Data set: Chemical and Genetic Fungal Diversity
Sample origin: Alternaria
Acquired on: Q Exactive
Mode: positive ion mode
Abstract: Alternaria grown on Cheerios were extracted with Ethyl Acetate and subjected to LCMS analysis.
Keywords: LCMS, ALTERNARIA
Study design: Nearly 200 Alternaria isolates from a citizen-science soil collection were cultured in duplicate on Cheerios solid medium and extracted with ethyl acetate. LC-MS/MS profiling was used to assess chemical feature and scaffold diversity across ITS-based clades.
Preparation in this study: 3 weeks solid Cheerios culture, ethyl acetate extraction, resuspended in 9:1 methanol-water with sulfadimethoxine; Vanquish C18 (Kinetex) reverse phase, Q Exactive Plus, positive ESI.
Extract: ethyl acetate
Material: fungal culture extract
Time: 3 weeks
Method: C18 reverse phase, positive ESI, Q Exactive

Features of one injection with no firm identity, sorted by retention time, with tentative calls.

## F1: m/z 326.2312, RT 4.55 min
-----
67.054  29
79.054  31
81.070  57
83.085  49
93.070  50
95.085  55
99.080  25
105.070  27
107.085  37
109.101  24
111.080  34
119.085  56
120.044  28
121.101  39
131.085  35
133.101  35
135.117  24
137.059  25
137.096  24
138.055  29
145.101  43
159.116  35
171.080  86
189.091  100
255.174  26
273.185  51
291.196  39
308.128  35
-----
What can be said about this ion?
Ion formula probably C18H32NO4+. A better scan would help confirm this. Confidence 0.86.
Peak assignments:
  273.185 C18H25O2+
  255.174 C18H23O+
  171.080 C12H11O+
  159.116 C12H15+
  145.101 C11H13+
  137.096 C9H13O+
  137.059 C8H9O2+
  135.117 C10H15+
  133.101 C10H13+
  131.085 C10H11+
  119.085 C9H11+
  111.080 C7H11O+
  109.101 C8H13+
  107.085 C8H11+
  105.070 C8H9+
  99.080 C6H11O+
  95.085 C7H11+
  93.070 C7H9+
  83.085 C6H11+
  81.070 C6H9+
  79.054 C6H7+
  67.054 C5H7+

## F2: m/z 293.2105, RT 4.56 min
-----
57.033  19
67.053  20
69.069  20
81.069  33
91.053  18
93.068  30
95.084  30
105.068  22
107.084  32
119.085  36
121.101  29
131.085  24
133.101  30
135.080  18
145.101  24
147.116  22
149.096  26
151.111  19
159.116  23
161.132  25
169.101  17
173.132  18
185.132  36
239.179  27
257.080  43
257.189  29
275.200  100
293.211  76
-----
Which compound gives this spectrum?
C18H29O3+; most likely C18H28O3 as [M+H]+. No structure assigned. Confidence 0.79.
Peak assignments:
  293.211 C18H29O3+ (precursor)
  275.200 C18H27O2+
  257.189 C18H25O+
  239.179 C18H23+
  173.132 C13H17+
  161.132 C12H17+
  159.116 C12H15+
  151.111 C10H15O+
  149.096 C10H13O+
  147.116 C11H15+
  145.101 C11H13+
  135.080 C9H11O+
  133.101 C10H13+
  131.085 C10H11+
  119.085 C9H11+
  67.053 C5H7+
  57.033 C3H5O+

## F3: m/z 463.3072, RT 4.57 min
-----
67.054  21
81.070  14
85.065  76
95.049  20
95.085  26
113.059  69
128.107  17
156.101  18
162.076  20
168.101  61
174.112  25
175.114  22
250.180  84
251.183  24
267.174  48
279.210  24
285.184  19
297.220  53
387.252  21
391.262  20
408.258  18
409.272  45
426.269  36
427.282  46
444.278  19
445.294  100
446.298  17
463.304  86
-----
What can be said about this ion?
By mass alone: 174.112 C8H16NO3+, 162.076 C6H12NO4+, 156.101 C8H14NO2+, 128.107 C7H14NO+, 113.059 C6H9O2+, 95.085 C7H11+, 95.049 C6H7O+, 85.065 C5H9O+, 81.070 C6H9+, 67.054 C5H7+.

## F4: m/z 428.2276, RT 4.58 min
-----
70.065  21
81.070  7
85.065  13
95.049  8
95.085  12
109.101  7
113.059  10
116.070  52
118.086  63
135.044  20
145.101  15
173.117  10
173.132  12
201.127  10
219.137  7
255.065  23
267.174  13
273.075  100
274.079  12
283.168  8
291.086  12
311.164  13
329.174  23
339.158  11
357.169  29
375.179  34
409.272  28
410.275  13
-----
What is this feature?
Ion formula probably C21H34NO8+. A better scan would help confirm this. Confidence 0.86.
Peak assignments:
  375.179 C21H27O6+
  357.169 C21H25O5+
  339.158 C21H23O4+
  329.174 C20H25O4+
  311.164 C20H23O3+
  283.168 C19H23O2+
  267.174 C19H23O+
  219.137 C14H19O2+
  201.127 C14H17O+
  173.132 C13H17+
  173.117 C9H17O3+
  145.101 C11H13+
  135.044 C8H7O2+
  113.059 C6H9O2+
  109.101 C8H13+
  95.085 C7H11+
  95.049 C6H7O+
  85.065 C5H9O+
  81.070 C6H9+

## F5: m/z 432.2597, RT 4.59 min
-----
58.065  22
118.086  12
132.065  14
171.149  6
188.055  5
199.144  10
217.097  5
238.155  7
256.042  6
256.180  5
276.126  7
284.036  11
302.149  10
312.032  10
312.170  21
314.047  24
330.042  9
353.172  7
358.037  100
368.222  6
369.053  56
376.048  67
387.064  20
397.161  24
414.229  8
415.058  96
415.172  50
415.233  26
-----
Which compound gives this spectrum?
The ion is C22H34N5O4+. A better scan would help confirm this. Some main peaks are unassigned, so the spectrum may be mixed.

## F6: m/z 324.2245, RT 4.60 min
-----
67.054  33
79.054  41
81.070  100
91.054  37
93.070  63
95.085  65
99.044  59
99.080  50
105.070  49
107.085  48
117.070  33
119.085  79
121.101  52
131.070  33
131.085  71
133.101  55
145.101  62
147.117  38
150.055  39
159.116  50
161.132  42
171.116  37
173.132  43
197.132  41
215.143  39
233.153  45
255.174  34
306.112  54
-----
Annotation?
By mass alone: 131.070 C6H11O3+, 119.085 C9H11+, 117.070 C9H9+, 107.085 C8H11+, 105.070 C8H9+, 99.080 C6H11O+, 99.044 C5H7O2+, 95.085 C7H11+, 93.070 C7H9+, 91.054 C7H7+, 81.070 C6H9+, 79.054 C6H7+, 67.054 C5H7+.

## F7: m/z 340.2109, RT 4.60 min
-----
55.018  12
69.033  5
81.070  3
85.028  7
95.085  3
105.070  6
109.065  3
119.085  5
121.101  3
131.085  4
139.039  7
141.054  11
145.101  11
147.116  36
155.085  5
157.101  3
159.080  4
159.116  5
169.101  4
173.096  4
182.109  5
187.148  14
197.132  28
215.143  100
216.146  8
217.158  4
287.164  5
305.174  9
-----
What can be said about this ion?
C18H30NO5+; most likely C18H26O5 as [M+NH4]+. No structure assigned. Confidence 0.89.
Peak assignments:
  305.174 C18H25O4+
  287.164 C18H23O3+
  217.158 C15H21O+
  215.143 C15H19O+
  197.132 C15H17+
  187.148 C14H19+
  169.101 C13H13+
  159.116 C12H15+
  155.085 C12H11+
  147.116 C11H15+
  145.101 C11H13+
  141.054 C7H9O3+
  139.039 C7H7O3+
  131.085 C10H11+
  119.085 C9H11+
  105.070 C8H9+
  85.028 C4H5O2+
  69.033 C4H5O+
  55.018 C3H3O+

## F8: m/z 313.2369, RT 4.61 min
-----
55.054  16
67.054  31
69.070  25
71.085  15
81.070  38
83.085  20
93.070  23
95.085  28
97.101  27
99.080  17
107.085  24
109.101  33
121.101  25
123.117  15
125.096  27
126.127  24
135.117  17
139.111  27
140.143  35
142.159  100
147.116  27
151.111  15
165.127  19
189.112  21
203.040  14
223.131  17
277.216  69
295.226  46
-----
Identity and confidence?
C18H33O4+; most likely C18H32O4 as [M+H]+. No structure assigned. Confidence 0.74.
Peak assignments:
  295.226 C18H31O3+
  277.216 C18H29O2+
  189.112 C9H17O4+
  165.127 C11H17O+
  151.111 C10H15O+
  147.116 C11H15+
  139.111 C9H15O+
  135.117 C10H15+
  125.096 C8H13O+
  123.117 C9H15+
  109.101 C8H13+
  107.085 C8H11+
  99.080 C6H11O+
  97.101 C7H13+
  95.085 C7H11+
  93.070 C7H9+
  83.085 C6H11+
  81.070 C6H9+
  71.085 C5H11+
  69.070 C5H9+
  67.054 C5H7+
  55.054 C4H7+

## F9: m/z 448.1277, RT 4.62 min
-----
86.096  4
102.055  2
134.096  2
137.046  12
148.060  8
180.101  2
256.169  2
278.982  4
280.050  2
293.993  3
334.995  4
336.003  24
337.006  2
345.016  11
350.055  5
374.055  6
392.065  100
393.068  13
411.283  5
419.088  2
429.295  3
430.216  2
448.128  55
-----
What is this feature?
Formula candidates: C19H22N5O6S+ (80% of fragment height); C19H28ClNO7P+ (74% of fragment height). Losses from the precursor: C4H8 to 392.065. By mass alone: 148.060 C5H10NO4+, 137.046 C5H5N4O+.

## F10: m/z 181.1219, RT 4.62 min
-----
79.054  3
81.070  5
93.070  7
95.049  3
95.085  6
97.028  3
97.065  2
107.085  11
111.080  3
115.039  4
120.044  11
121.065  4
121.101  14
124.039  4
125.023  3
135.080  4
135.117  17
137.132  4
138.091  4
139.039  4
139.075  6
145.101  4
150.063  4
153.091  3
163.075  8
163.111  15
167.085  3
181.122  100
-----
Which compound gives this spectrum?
Tentatively Dihydroactinidiolide, CC1(C)CCCC2(C)OC(=O)C=C12 (C11H16O2, [M+H]+). Confidence 0.58.
Peak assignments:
  181.122 C11H17O2+ (precursor)
  163.111 C11H15O+
  153.091 C9H13O2+
  145.101 C11H13+
  139.075 C8H11O2+
  137.132 C10H17+
  135.117 C10H15+
  135.080 C9H11O+
  121.065 C8H9O+
  111.080 C7H11O+
  107.085 C8H11+
  97.065 C6H9O+
  97.028 C5H5O2+
  95.085 C7H11+
  95.049 C6H7O+
  93.070 C7H9+
  81.070 C6H9+
  79.054 C6H7+
Ranked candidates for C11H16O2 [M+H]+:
  Dihydroactinidiolide, CC1(C)CCCC2(C)OC(=O)C=C12, p=0.58
  7E,10-undecadien-4-olide, C=CCC=CCCC1CCC(=O)O1, p=0.07
  3a-propan-2-yl-3,4,5,7a-tetrahydro-1-benzofuran-2-one, CC(C)C12CCC=CC1OC(=O)C2, p=0.05
  not listed, p=0.30

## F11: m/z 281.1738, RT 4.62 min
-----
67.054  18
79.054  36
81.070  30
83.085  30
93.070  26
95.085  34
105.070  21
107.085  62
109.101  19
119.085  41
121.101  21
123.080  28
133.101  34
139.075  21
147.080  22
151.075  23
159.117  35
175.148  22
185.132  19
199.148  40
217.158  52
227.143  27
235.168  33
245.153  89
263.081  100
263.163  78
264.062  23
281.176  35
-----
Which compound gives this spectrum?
[M+H]+ of C16H24O4, probably CC1CCCC=CC2CC(O)CC2C(O)C=CC(=O)O1. Confidence 0.78.
Peak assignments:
  281.176 C16H25O4+ (precursor)
  263.163 C16H23O3+
  245.153 C16H21O2+
  235.168 C15H23O2+
  227.143 C16H19O+
  217.158 C15H21O+
  199.148 C15H19+
  185.132 C14H17+
  175.148 C13H19+
  159.117 C12H15+
  151.075 C9H11O2+
  147.080 C10H11O+
  139.075 C8H11O2+
  133.101 C10H13+
  123.080 C8H11O+
  119.085 C9H11+
  109.101 C8H13+
  107.085 C8H11+
  105.070 C8H9+
  95.085 C7H11+
  93.070 C7H9+
  83.085 C6H11+
  81.070 C6H9+
  79.054 C6H7+
  67.054 C5H7+
Ranked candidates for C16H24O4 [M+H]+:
  CC1CCCC=CC2CC(O)CC2C(O)C=CC(=O)O1, p=0.78
  not listed, p=0.22

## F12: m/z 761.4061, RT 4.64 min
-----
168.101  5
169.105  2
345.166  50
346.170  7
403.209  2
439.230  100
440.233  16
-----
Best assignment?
Tentatively CC1OC(OC2C(OC3CCC4(C)C(=CCC5C4CCC4(C)C5CC5OC6(CCC(CO)CO6)C(C)C54)C3)OC(CO)C(O)C2O)C(O)C(O)C1O or a related isomer (C39H62O13, [M+Na]+). Class: Steroids and steroid derivatives. Another ion of the same compound would help confirm this. Confidence 0.52.
Peak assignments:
  439.230 C21H36NaO8+
  345.166 C18H26NaO5+

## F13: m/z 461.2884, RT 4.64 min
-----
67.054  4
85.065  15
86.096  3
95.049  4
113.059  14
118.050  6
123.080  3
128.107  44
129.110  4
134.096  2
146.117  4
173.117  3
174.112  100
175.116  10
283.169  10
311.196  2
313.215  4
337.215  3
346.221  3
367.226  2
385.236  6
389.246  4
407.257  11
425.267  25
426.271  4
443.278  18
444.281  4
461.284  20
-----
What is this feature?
The ion is C27H41O6+. A better scan would help confirm this. Some main peaks are unassigned, so the spectrum may be mixed.

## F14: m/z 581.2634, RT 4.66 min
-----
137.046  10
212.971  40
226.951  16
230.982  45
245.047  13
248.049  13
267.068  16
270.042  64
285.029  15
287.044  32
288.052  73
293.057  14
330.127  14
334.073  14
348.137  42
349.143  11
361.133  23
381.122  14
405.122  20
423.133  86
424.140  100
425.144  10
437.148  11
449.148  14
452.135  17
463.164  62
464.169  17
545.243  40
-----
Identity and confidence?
Losses from the precursor: 2 H2O to 545.243. By mass alone: 137.046 C5H5N4O+.

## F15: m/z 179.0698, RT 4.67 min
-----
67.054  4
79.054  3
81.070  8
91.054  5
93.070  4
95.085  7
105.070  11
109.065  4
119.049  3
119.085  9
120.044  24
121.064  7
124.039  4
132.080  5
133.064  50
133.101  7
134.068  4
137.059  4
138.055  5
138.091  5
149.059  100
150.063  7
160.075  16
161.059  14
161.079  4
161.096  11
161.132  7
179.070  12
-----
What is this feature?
C10H11O3+; most likely C10H10O3 as [M+H]+. No structure assigned. Confidence 0.85.
Peak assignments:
  179.070 C10H11O3+ (precursor)
  161.059 C10H9O2+
  149.059 C9H9O2+
  133.064 C9H9O+
  121.064 C8H9O+
  109.065 C7H9O+
  105.070 C8H9+
  95.085 C7H11+
  91.054 C7H7+
  81.070 C6H9+

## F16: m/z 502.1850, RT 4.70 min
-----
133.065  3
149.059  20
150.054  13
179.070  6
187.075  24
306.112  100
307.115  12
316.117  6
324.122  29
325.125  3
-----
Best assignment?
Ion formula probably C29H28NO7+. Confidence 0.65.
Peak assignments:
  324.122 C19H18NO4+
  316.117 C17H18NO5+
  306.112 C19H16NO3+
  187.075 C12H11O2+
  179.070 C10H11O3+
  150.054 C8H8NO2+
  149.059 C9H9O2+

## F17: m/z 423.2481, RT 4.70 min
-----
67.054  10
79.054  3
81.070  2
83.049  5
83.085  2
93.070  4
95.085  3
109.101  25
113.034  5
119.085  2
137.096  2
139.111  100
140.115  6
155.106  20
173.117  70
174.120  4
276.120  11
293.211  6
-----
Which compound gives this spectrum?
By mass alone: 173.117 C9H17O3+, 155.106 C9H15O2+, 139.111 C9H15O+, 109.101 C8H13+, 83.049 C5H7O+, 67.054 C5H7+.

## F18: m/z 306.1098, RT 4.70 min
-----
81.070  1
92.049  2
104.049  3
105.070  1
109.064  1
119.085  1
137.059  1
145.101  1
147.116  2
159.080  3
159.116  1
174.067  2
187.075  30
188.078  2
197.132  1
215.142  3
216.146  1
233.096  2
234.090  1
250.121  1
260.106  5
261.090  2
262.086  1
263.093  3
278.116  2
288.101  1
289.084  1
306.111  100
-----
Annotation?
Ion formula probably C19H16NO3+. Confidence 0.79.
Peak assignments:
  306.111 C19H16NO3+ (precursor)
  278.116 C18H16NO2+
  263.093 C17H13NO2+•
  261.090 C18H13O2+
  260.106 C18H14NO+
  233.096 C17H13O+
  187.075 C12H11O2+
  159.080 C11H11O+
  104.049 C7H6N+
  92.049 C6H6N+

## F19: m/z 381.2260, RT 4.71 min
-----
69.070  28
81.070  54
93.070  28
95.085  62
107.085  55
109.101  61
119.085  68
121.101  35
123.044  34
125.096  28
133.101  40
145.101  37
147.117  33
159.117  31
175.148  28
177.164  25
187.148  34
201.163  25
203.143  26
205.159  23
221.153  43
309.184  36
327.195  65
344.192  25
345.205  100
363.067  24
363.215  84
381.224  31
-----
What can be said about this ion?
C21H33O6+; most likely C21H32O6 as [M+H]+. No structure assigned. Confidence 0.79.
Peak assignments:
  381.224 C21H33O6+ (precursor)
  345.205 C21H29O4+
  327.195 C21H27O3+
  309.184 C21H25O2+
  221.153 C14H21O2+
  205.159 C14H21O+
  203.143 C14H19O+
  201.163 C15H21+
  187.148 C14H19+
  177.164 C13H21+
  175.148 C13H19+
  159.117 C12H15+
  147.117 C11H15+
  145.101 C11H13+
  133.101 C10H13+
  125.096 C8H13O+
  123.044 C7H7O2+
  119.085 C9H11+
  109.101 C8H13+
  107.085 C8H11+
  95.085 C7H11+
  93.070 C7H9+
  81.070 C6H9+
  69.070 C5H9+
